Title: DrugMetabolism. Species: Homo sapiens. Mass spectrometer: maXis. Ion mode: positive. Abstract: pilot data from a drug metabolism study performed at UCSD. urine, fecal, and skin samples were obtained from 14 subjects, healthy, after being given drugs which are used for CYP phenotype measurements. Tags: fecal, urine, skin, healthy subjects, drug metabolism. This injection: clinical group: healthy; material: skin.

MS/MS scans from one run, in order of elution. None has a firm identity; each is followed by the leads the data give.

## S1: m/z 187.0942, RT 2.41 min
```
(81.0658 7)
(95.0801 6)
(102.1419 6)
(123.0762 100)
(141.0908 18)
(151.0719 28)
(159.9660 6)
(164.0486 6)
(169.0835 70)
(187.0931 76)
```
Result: Precursor loses H2O to 169.0835, 2 H2O to 151.0719. Candidate ion formulas, none certain: C7H16NaO4+ (score 0.13, explains 46%).

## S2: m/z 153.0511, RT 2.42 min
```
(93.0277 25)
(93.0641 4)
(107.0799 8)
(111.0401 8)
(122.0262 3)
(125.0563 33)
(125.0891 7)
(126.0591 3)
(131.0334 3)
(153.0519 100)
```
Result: Best ion formula, uncertain: C6H10NaO3+. This scan alone may not settle the call.

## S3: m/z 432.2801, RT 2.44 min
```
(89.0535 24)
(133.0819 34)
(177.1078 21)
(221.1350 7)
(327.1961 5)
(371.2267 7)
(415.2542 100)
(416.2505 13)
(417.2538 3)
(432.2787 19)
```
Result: Best ion formula, uncertain: C18H42NO10+. This ion alone may not settle the call. Estimated probability 0.88.
Annotated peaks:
- 432.2787 precursor
- 416.2505 C17H38NO10+ loss of CH4
- 415.2542 C18H39O10+ loss of NH3
- 371.2267 C16H35O9+ loss of C2H7NO
- 221.1350 C10H21O5+

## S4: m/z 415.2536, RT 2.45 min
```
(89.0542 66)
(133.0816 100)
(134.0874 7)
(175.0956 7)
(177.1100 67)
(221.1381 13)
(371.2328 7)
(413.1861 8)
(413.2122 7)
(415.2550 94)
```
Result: Ion formula C18H39O10+; adduct and structure open. This scan alone may not settle the call.

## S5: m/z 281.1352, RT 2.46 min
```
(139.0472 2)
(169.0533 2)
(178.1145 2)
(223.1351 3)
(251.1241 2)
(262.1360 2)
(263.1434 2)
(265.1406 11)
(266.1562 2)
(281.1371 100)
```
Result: Best ion formula, uncertain: C15H21O5+. This scan alone may not settle the call.

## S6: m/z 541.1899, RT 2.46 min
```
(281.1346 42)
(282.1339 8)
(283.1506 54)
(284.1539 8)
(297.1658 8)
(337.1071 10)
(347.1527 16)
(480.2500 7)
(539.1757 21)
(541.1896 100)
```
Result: C23H34NaO13+; most likely C23H34O13 as [M+Na]+. No structure assigned. This ion alone may not settle the call. Estimated probability 0.86.
Annotated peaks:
- 541.1896 precursor
- 347.1527 C12H27O11+ loss of C11H7NaO2

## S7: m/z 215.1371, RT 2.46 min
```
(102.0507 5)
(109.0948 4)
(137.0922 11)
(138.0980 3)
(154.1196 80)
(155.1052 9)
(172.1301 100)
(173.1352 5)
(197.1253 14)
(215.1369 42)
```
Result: Ion formula C10H19N2O3+; adduct and structure open. This scan alone may not settle the call. Much of the strong signal is not assigned to this ion.

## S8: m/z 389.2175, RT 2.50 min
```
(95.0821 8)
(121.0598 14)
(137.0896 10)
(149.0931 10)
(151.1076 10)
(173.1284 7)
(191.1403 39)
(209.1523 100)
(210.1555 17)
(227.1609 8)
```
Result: C19H33O8+; most likely C19H32O8 as [M+H]+. No structure assigned. Estimated probability 0.86.
Possible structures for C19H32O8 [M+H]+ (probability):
- icariside B5, CC1=CC(=O)CC(C)(C)C1(O)CCC(C)OC1OC(CO)C(O)C(O)C1O, p=14%
- Ascleposide E, CC(=O)CCC1C2(C)COC1(C)CC(OC1OC(CO)C(O)C(O)C1O)C2, p=4%
- Dihydroroseoside, CC(C=CC1(O)C(C)CC(=O)CC1(C)C)OC1OC(CO)C(O)C(O)C1O, p=4%
- not listed, p=78%
Annotated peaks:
- 227.1609 C13H23O3+ loss of C6H10O5
- 209.1523 C13H21O2+ loss of C6H12O6
- 191.1403 C13H19O+ loss of C6H14O7

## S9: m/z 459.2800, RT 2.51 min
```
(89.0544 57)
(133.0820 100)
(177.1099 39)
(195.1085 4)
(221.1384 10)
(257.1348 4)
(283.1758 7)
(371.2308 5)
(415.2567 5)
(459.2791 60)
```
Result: Ion formula C20H43O11+; adduct and structure open. This scan alone may not settle the call. Much of the strong signal is not assigned to this ion.

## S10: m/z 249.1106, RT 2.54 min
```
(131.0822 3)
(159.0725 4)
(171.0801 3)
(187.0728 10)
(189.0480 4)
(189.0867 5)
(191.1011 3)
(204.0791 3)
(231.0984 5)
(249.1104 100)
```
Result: Ion formula C14H17O4+; adduct and structure open. This scan alone may not settle the call.

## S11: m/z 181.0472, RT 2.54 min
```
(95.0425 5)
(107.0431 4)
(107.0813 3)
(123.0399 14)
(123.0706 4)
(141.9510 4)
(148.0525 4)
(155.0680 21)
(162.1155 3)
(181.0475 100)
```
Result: Best ion formula, uncertain: C9H9O4+. This scan alone may not settle the call.

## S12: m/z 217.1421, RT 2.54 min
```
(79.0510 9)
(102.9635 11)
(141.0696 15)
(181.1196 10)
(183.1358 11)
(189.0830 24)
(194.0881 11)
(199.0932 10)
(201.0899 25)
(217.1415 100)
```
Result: Precursor loses 2 H2O to 181.1196.

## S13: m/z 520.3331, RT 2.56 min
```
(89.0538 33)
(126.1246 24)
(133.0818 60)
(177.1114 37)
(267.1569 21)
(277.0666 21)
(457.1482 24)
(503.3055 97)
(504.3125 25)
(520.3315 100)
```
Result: [M+NH4]+ of C22H46O12, probably undecaethylene glycol, OCCOCCOCCOCCOCCOCCOCCOCCOCCOCCOCCO.

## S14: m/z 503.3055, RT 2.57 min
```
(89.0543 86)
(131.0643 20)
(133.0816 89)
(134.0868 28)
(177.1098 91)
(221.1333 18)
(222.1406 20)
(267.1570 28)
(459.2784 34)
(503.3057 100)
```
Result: Ion formula C22H47O12+; adduct and structure open. This scan alone may not settle the call.

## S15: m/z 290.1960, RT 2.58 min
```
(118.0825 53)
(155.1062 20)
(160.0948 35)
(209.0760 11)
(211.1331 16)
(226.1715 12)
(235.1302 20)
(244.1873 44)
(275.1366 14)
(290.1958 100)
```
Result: Best ion formula, uncertain: C14H28NO5+.
